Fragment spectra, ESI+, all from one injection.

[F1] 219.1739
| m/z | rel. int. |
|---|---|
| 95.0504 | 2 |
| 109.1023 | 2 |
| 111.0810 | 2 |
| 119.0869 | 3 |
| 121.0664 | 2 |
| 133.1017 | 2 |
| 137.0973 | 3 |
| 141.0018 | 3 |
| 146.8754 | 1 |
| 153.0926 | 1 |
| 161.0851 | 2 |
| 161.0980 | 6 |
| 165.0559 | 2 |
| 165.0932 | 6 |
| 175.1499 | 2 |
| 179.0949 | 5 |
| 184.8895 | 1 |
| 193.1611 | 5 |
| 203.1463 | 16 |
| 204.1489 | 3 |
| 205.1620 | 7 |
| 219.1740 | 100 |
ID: Tentative composition C15H23O+. Elutes at 0.3 min.

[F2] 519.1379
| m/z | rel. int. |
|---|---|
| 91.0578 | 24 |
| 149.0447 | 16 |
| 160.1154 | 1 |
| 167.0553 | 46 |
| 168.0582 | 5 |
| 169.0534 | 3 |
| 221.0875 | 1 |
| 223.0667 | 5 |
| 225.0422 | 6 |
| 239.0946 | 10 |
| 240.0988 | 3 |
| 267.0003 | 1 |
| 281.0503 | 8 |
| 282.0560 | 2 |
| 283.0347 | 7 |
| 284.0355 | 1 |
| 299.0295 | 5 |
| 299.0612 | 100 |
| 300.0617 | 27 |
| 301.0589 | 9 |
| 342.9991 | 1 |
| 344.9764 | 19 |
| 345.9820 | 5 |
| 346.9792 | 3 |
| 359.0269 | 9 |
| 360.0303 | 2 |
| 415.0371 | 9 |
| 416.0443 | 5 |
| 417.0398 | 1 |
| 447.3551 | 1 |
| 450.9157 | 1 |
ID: Reads as siloxane background ion. Confidence 0.95. Elutes at 0.5 min.

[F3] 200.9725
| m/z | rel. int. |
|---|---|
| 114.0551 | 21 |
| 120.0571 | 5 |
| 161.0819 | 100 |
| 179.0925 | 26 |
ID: Reads as inorganic or metal-containing ion. A better scan would help confirm this. Confidence 0.78. Elutes at 0.2 min.

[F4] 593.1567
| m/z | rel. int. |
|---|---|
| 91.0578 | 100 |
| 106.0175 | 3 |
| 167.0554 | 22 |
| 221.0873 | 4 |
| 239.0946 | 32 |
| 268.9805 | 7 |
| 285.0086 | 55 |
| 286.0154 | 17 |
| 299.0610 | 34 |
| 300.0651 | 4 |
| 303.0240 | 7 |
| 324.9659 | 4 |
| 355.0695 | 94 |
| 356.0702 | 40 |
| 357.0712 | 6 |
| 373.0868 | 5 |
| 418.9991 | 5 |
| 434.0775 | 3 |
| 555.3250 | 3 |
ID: Reads as siloxane background ion. Confidence 0.95. Elutes at 0.4 min.

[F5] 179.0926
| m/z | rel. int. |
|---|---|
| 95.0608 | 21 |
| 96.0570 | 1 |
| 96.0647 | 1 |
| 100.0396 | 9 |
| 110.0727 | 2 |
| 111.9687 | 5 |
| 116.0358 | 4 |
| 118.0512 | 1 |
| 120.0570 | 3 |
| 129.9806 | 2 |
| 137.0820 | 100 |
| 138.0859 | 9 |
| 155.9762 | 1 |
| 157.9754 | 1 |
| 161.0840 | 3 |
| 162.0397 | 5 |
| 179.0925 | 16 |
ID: Tentative composition C8H11N4O+. Confidence 0.80. Elutes at 0.1 min.
Assigned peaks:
  179.0925 precursor
  137.0820 C6H9N4+
  95.0608 C5H7N2+

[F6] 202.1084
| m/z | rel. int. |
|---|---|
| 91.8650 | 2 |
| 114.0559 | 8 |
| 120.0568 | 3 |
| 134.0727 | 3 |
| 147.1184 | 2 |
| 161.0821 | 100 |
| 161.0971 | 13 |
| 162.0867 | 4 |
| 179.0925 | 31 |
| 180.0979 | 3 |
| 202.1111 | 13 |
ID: Ion formula C10H12N5+; adduct and structure open. A better scan would help confirm this. Confidence 0.97. Elutes at 0.3 min.
Assigned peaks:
  202.1111 precursor
  161.0821 C8H9N4+

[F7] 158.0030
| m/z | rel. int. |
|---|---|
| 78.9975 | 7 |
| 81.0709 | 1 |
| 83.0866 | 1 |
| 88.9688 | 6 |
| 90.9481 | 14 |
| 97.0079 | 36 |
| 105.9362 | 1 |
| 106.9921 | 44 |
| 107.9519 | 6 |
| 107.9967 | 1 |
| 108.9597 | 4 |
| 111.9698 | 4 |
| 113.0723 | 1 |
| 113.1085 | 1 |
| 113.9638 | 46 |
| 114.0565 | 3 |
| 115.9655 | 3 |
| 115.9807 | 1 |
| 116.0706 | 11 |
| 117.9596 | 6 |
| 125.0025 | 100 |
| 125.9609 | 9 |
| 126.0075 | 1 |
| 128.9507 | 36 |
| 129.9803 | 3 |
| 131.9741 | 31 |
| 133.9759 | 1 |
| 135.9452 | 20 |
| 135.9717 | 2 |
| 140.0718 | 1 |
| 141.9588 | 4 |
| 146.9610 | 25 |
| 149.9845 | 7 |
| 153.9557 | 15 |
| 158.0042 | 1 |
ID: Reads as inorganic or metal-containing ion. Confidence 0.80. Elutes at 0.2 min.

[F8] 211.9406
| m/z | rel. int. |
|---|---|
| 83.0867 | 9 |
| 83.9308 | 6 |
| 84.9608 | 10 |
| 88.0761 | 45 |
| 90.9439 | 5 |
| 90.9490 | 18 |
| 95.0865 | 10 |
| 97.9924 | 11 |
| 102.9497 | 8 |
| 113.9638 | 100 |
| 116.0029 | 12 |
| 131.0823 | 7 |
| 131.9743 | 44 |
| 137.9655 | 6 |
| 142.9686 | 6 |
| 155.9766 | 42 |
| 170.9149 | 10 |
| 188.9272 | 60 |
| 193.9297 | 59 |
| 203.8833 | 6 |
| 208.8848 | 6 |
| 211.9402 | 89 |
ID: Reads as inorganic or metal-containing ion. Confidence 0.65. Elutes at 0.2 min.

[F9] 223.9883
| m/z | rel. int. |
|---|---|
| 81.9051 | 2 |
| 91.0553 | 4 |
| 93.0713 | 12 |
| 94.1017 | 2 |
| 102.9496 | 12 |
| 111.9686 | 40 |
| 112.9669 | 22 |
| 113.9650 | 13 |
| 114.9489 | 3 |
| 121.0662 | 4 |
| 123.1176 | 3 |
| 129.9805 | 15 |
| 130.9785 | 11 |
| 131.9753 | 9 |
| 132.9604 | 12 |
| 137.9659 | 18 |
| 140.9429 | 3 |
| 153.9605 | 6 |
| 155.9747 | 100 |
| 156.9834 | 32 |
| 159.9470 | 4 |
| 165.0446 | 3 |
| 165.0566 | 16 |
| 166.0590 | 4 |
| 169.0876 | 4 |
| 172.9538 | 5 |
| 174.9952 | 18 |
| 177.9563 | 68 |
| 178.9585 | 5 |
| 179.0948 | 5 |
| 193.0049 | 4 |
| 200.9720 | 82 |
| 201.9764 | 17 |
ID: Reads as inorganic or metal-containing ion. Confidence 0.80. Elutes at 0.2 min.

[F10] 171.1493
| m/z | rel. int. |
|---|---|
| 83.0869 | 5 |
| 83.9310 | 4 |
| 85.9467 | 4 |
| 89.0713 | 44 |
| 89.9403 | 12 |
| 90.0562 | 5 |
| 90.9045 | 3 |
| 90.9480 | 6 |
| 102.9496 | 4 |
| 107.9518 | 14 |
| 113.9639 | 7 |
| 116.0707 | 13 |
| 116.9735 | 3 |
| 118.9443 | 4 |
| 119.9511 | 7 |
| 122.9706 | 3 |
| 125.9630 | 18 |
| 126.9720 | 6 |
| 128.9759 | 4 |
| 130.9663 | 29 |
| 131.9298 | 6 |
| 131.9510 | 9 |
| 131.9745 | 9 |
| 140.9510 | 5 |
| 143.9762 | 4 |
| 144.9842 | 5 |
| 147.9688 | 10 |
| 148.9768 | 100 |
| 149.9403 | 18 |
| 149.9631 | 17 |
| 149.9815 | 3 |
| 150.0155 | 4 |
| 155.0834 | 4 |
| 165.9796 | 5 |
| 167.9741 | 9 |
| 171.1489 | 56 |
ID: Tentative composition C9H19N2O+. A better scan would help confirm this. Some main peaks are unassigned, so the spectrum may be mixed. Elutes at 0.2 min.

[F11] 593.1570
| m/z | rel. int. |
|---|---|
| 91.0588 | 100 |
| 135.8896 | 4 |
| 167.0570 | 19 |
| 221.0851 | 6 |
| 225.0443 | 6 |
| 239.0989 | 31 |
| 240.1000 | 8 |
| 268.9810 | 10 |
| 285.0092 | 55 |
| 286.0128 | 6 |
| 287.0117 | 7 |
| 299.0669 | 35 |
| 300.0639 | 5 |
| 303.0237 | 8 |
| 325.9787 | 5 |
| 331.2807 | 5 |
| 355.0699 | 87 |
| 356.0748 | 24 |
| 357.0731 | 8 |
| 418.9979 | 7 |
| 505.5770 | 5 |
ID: Reads as siloxane background ion. Confidence 0.95. Elutes at 0.0 min.

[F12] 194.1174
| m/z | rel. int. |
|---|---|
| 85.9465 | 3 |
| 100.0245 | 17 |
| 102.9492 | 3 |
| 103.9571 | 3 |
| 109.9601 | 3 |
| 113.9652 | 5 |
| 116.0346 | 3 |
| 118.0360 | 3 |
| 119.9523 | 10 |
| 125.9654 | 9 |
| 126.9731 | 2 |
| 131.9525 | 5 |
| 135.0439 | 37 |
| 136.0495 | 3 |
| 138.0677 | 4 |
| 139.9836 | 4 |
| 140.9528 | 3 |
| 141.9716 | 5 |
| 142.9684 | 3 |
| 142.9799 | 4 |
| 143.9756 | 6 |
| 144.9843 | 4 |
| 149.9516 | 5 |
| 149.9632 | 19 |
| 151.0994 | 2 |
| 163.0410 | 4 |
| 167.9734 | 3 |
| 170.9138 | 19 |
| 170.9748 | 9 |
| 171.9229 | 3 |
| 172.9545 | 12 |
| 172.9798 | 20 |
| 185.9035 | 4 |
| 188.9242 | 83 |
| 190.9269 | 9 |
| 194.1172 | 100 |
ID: Tentative composition C11H16NO2+. Elutes at 0.2 min.

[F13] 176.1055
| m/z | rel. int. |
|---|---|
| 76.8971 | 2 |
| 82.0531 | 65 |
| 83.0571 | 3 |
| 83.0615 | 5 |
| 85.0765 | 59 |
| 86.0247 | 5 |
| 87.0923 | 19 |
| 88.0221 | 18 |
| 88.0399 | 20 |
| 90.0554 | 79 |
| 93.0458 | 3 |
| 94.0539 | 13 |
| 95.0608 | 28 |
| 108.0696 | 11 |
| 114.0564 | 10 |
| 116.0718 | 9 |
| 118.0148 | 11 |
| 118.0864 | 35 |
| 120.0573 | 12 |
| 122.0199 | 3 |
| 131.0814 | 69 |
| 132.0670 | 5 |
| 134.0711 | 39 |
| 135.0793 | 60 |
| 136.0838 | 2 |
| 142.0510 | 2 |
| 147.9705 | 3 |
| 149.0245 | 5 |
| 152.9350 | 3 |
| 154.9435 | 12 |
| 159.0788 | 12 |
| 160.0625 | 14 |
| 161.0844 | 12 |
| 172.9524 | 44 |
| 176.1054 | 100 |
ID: Precursor loses NH3 to 159.0788. By mass alone: 134.0711 C7H8N3+, 88.0399 C3H6NO2+, 87.0923 C4H11N2+. Elutes at 0.1 min.

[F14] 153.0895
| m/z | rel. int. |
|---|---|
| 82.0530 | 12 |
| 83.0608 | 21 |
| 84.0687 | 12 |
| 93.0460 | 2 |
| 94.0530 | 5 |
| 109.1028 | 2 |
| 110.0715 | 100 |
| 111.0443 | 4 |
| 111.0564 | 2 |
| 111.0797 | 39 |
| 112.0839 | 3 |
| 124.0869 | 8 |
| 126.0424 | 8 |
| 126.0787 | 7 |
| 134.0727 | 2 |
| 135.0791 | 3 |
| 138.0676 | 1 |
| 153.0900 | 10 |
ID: Precursor loses C2H2O to 111.0797. By mass alone: 124.0869 C6H10N3+, 110.0715 C5H8N3+, 83.0608 C4H7N2+. Often a marker: 110.0715 (histidine immonium); isomers are possible. Elutes at 0.3 min.

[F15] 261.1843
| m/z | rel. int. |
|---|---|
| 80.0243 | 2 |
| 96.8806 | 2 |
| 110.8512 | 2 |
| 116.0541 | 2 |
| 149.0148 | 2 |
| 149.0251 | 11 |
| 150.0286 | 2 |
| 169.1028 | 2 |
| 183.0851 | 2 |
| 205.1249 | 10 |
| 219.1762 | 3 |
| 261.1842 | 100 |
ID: Tentative composition C17H25O2+. A better scan would help confirm this. Elutes at 0.3 min.

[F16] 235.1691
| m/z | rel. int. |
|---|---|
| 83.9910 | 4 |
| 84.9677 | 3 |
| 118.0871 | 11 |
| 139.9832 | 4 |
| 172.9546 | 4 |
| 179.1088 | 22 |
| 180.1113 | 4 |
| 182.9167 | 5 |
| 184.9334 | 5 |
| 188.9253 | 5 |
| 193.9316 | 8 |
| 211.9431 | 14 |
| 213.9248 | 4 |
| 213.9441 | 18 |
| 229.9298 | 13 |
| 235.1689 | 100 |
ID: Ion formula C15H23O2+; adduct and structure open. A better scan would help confirm this. Elutes at 0.2 min.

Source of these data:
Listed for the study as a whole: Homo sapiens, environmental samples
Acquired on: Orbitrap (Q-Exactive)
Preparation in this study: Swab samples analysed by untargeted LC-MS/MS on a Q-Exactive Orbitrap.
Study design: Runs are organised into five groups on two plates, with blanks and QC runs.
Material: swab
